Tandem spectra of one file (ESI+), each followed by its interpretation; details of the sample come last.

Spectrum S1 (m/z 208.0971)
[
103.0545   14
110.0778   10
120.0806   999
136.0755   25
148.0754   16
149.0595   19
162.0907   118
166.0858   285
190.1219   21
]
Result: Neutral losses: C2H2O to 166.0858, CH2O2 to 162.0907. Tentatively N-acetylphenylalanine, CC(=O)NC(Cc1ccccc1)C(=O)O (C11H13NO3, [M+H]+). Retention 40.3 min.
Chance of each structure for C11H13NO3 [M+H]+: N-acetylphenylalanine, CC(=O)NC(Cc1ccccc1)C(=O)O, p=0.61; other, p=0.39

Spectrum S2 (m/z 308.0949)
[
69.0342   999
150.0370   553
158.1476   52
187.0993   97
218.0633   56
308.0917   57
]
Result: Best ion formula, uncertain: C15H18NO4S+. Retention 40.3 min.

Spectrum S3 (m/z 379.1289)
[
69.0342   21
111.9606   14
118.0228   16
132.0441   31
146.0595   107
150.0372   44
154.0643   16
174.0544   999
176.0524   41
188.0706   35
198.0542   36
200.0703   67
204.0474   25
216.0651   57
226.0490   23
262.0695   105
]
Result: Formula candidates: C13H23N4O7S+, score 0.08. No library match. Retention 40.3 min.

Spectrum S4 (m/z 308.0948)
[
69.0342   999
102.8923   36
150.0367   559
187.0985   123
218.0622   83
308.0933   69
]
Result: Best ion formula, uncertain: C15H18NO4S+. Retention 40.3 min.

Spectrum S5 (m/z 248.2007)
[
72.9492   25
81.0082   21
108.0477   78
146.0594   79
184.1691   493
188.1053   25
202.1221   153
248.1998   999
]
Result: Best ion formula, uncertain: C16H26NO+. Retention 40.3 min.

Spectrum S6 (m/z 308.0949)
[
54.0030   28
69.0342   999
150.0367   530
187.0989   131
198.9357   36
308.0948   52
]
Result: Best ion formula, uncertain: C15H18NO4S+. Retention 40.3 min.

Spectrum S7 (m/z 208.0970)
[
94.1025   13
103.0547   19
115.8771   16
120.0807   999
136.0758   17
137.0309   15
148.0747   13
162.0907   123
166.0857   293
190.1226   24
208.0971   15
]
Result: Neutral losses: C2H2O to 166.0857, CH2O2 to 162.0907. Tentatively N-acetylphenylalanine, CC(=O)NC(Cc1ccccc1)C(=O)O (C11H13NO3, [M+H]+). Retention 40.3 min.
Chance of each structure for C11H13NO3 [M+H]+: N-acetylphenylalanine, CC(=O)NC(Cc1ccccc1)C(=O)O, p=0.61; other, p=0.39

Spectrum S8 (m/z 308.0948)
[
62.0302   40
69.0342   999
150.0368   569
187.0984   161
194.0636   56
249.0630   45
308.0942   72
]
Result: Best ion formula, uncertain: C15H18NO4S+. Retention 40.3 min.

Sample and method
Species: Streptomyces coelicolor
Acquired on: Diones UltiMate 3000
Preparation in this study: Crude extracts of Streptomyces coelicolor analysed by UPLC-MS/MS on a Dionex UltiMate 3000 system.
Project: Streptomyces data August 2019
